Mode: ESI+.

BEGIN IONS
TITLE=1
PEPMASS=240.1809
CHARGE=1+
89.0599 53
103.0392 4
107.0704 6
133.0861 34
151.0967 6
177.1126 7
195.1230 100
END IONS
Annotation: [M+NH4]+ of C10H22O5, probably 3,6,9,12-Tetraoxatetradecan-1-ol, CCOCCOCCOCCOCCO. Class: Organooxygen compounds. RT = 1.3 min.
Peak assignments: 89.0599: C4H9O2+; 107.0704: C4H11O3+ (piece *OCCOCCO); 151.0967: C6H15O4+ (piece *OCCOCCOCCO); 177.1126: C8H17O4+ (C2H9NO lost); 195.1230: C8H19O5+ (C2H7N lost)
Candidates for C10H22O5 [M+NH4]+, with the chance of each: 73% 3,6,9,12-Tetraoxatetradecan-1-ol, CCOCCOCCOCCOCCO; 27% something else

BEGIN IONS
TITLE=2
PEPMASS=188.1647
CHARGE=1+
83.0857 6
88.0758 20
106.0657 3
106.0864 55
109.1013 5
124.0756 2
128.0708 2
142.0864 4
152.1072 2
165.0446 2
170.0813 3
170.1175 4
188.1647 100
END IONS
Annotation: [M+H]+ of C10H21NO2; best candidate, uncertain: Cyclohexyldiethanolamine, OCCN(CCO)C1CCCCC1. RT = 1.3 min.
Peak assignments: 83.0857: C6H11+; 88.0758: C4H10NO+; 106.0864: C4H12NO2+ (C6H10 lost); 109.1013: C8H13+ (C2H9NO2 lost); 188.1647: precursor
Candidates for C10H21NO2 [M+H]+, with the chance of each: 67% Cyclohexyldiethanolamine, OCCN(CCO)C1CCCCC1; 33% something else

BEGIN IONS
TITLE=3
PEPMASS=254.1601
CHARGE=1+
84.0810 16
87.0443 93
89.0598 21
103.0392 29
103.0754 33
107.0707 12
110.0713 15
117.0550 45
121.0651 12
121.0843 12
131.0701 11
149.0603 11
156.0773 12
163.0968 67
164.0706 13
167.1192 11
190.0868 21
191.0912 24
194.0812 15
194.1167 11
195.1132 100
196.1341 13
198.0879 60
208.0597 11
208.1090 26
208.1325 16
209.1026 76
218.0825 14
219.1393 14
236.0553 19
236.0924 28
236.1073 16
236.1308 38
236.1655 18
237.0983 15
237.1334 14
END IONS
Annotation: The ion is C10H24NO6+. A better scan would help confirm this. RT = 1.4 min

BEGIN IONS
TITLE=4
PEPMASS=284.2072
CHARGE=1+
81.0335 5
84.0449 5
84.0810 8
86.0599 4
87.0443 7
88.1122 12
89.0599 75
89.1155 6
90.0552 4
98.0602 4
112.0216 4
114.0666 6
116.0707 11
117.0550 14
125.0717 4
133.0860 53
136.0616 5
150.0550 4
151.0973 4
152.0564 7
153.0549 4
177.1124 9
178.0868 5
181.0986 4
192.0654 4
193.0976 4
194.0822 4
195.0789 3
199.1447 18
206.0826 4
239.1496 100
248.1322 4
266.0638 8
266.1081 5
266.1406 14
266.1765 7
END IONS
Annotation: C12H30NO6+; most likely C12H26O6 as [M+NH4]+. No structure assigned. Class: Organooxygen compounds. RT = 1.3 min.
Peak assignments: 81.0335: C5H5O+; 87.0443: C4H7O2+; 89.0599: C4H9O2+; 117.0550: C5H9O3+; 151.0973: C6H15O4+; 152.0564: C4H10NO5+; 239.1496: C10H23O6+ (C2H7N lost)
Candidates for C12H26O6 [M+NH4]+, with the chance of each: 41% 3,6,9,12,15-Pentaoxaheptadecan-1-ol, CCOCCOCCOCCOCCOCCO; 59% something else

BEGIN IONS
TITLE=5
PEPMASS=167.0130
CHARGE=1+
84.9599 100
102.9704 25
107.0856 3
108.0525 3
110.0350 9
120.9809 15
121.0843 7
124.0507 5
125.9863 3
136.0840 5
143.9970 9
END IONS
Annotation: Reads as inorganic or metal-containing ion. RT = 1.3 min

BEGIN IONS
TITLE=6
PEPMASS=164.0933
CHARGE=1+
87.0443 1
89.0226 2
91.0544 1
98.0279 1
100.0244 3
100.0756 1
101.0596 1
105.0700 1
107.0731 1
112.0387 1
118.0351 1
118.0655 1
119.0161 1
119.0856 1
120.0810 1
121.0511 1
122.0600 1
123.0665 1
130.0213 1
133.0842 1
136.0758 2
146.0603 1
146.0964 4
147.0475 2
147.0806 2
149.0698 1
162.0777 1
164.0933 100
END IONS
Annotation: C7H10N5+; most likely C7H9N5 as [M+H]+. No structure assigned. RT = 1.3 min

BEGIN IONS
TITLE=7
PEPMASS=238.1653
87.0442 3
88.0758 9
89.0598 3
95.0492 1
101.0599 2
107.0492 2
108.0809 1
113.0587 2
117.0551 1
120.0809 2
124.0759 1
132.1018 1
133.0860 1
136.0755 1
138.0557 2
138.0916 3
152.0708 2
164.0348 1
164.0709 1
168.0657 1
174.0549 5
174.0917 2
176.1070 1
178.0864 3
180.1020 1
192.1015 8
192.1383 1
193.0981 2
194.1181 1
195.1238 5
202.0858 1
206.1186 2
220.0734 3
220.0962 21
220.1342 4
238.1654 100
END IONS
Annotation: Best ion formula, uncertain: C10H24NO5+. A better scan would help confirm this. RT = 1.3 min

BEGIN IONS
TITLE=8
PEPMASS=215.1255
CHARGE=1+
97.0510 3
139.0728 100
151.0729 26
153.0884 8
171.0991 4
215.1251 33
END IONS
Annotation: Tentatively 2-N,4-N-bis(methoxymethyl)-1,3,5-triazine-2,4,6-triamine, COCNc1nc(N)nc(NCOC)n1 or a related isomer (C7H14N6O2, [M+H]+). RT = 1.3 min.
Candidates for C7H14N6O2 [M+H]+, with the chance of each: 30% 2-N,2-N-bis(methoxymethyl)-1,3,5-triazine-2,4,6-triamine, COCN(COC)c1nc(N)nc(N)n1; 30% 2-N,4-N-bis(methoxymethyl)-1,3,5-triazine-2,4,6-triamine, COCNc1nc(N)nc(NCOC)n1; 40% something else

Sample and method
Source given for the study: environmental samples
Acquired on: Q Exactive
This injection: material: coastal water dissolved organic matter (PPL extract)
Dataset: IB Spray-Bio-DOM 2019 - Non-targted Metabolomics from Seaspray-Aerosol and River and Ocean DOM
